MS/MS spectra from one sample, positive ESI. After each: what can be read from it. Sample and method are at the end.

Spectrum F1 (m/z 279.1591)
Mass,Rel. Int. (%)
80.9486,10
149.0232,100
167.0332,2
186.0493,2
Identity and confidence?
Best ion formula, uncertain: C16H23O4+. Likely class: Benzene and substituted derivatives. Observed at 2.3 min.
Peak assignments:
  149.0232 C8H5O3+
Candidates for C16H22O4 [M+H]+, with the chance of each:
  0.16 O=C1CCC2(CC1)OOC1(O2)C2CC3CC(C2)CC1C3
  0.06 Diisobutyl phthalate, CC(C)COC(=O)c1ccccc1C(=O)OCC(C)C
  0.04 Octyl hydrogen phthalate, CCCCCCCCOC(=O)c1ccccc1C(=O)O
  0.74 something else

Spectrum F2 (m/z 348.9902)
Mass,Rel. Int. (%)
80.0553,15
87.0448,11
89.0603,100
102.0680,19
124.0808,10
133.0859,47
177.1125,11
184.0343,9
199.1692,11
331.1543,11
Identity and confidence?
By mass alone: 89.0603 C4H9O2+, 87.0448 C4H7O2+. Often a marker: 89.0603 (polyethylene glycol unit); isomers are possible. Observed at 0.5 min.

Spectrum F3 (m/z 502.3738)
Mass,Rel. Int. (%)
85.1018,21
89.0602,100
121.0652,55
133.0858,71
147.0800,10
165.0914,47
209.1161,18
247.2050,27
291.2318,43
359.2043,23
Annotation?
[M+NH4]+ of C27H48O7; a weak lead is CCCCCCCCCc1ccc(OCCOCCOCCOCCOCCOCCO)cc1 or something close to it. Likely class: Benzene and substituted derivatives. Observed at 0.8 min.
Peak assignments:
  165.0914 C10H13O2+
  121.0652 C8H9O+
  85.1018 C6H13+
Candidates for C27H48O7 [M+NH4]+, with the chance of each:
  0.21 CCCCCCC(C)(C)c1ccc(OCCOCCOCCOCCOCCOCCO)cc1
  0.14 CCCCCCCCCc1ccc(OCCOCCOCCOCCOCCOCCO)cc1
  0.65 something else

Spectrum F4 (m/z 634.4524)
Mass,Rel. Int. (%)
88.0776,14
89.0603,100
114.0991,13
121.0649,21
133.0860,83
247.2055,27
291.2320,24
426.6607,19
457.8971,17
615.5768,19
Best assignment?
[M+NH4]+ of C33H60O10; best candidate, uncertain: Nonoxynol-9, CCCCCCCCCc1ccc(OCCOCCOCCOCCOCCOCCOCCOCCOCCO)cc1. Likely class: Phenol ethers. Observed at 1.4 min.
Peak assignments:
  133.0860 C6H13O3+
  121.0649 C8H9O+
  89.0603 C4H9O2+
Candidates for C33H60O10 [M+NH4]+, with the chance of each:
  0.62 Nonoxynol-9, CCCCCCCCCc1ccc(OCCOCCOCCOCCOCCOCCOCCOCCOCCO)cc1
  0.38 something else

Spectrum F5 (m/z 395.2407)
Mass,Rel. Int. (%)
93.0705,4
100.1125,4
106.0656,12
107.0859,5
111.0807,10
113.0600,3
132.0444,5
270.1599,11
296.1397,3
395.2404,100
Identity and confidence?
Composition C20H36NaO6+; not identified further. Another ion of the same compound would help confirm this. Observed at 0.7 min.

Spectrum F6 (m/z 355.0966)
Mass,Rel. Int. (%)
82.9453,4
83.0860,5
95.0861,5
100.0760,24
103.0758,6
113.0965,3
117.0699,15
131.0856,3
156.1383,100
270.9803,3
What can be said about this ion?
By mass alone: 117.0699 C9H9+, 103.0758 C5H11O2+, 100.0760 C5H10NO+. Observed at 2.4 min.

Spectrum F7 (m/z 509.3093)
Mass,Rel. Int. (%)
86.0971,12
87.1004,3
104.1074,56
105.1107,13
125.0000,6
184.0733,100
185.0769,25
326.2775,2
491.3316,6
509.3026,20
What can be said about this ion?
By mass alone: 104.1074 C5H14NO+, 86.0971 C5H12N+. Often a marker: 104.1074 (choline); isomers are possible. Observed at 0.7 min.

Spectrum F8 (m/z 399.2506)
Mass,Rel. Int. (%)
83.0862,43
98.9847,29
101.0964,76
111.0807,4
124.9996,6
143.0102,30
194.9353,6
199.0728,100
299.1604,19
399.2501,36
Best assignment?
[M+H]+ of C18H39O7P, probably Tri(butoxyethyl)phosphate, CCCCOCCOP(=O)(OCCOCCCC)OCCOCCCC. Likely class: Organic phosphoric acids and derivatives. Observed at 1.5 min.
Peak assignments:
  399.2501 precursor
  143.0102 C2H8O5P+
  124.9996 C2H6O4P+
  111.0807 C7H11O+
  101.0964 C6H13O+ from *CCOCCCC
  98.9847 H4O4P+
  83.0862 C6H11+
Candidates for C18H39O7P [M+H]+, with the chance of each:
  0.87 Tri(butoxyethyl)phosphate, CCCCOCCOP(=O)(OCCOCCCC)OCCOCCCC
  0.13 something else

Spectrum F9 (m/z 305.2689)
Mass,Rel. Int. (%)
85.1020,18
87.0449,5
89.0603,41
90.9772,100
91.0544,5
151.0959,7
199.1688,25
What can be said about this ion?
Best ion formula, uncertain: C17H37O4+. The call may need more than this one scan. Some main peaks are unassigned, so the spectrum may be mixed. Observed at 0.3 min.

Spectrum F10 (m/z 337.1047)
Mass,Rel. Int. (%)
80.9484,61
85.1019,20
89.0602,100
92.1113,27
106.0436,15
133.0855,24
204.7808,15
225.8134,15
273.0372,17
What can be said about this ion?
By mass alone: 89.0602 C4H9O2+, 85.1019 C6H13+. Often a marker: 89.0602 (polyethylene glycol unit); isomers are possible. Observed at 0.5 min.

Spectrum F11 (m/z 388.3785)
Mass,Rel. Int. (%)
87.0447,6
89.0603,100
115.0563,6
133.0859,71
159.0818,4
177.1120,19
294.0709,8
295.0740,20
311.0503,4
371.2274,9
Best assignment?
By mass alone: 89.0603 C4H9O2+, 87.0447 C4H7O2+. Often a marker: 89.0603 (polyethylene glycol unit); isomers are possible. Observed at 0.5 min.

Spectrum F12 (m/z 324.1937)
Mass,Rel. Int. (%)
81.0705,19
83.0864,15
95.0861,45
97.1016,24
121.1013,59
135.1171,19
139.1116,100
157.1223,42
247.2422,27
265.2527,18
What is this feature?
By mass alone: 135.1171 C10H15+, 121.1013 C9H13+, 97.1016 C7H13+, 95.0861 C7H11+, 81.0705 C6H9+. Observed at 1.0 min.

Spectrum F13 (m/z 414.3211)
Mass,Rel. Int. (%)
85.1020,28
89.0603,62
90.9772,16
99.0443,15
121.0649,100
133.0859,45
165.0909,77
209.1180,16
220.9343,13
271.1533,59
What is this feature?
Likely formula C23H40O5 ([M+NH4]+, ion C23H44NO5+). Observed at 2.3 min.
Peak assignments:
  209.1180 C12H17O3+
  165.0909 C10H13O2+
  121.0649 C8H9O+
  99.0443 C5H7O2+
  85.1020 C6H13+
Candidates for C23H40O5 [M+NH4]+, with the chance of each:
  0.30 CCCCCCC(C)(C)c1ccc(OCCOCCOCCOCCO)cc1
  0.70 something else

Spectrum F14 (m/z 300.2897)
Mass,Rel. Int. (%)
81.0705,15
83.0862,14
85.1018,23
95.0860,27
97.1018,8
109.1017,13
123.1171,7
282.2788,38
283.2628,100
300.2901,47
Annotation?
Composition C18H38NO2+; not identified further. Observed at 0.7 min.

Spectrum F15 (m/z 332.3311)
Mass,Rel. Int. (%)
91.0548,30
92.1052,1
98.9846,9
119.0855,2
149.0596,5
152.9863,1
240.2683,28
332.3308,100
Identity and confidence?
Composition C23H42N+; not identified further. Observed at 1.6 min.

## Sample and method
Sample origin: Homo sapiens
Instrument: Exactive (Thermo Scientific)
Sample metadata: extract: chloroform/methanol; strain: HepG2; material: hepatoma cells; treatment: untreated control
Project: MetaboLights MTBLS582 - GNPS Global Analyses of Selective Insulin Resistance in Hepatocytes due to Palmitate Lipotoxicity
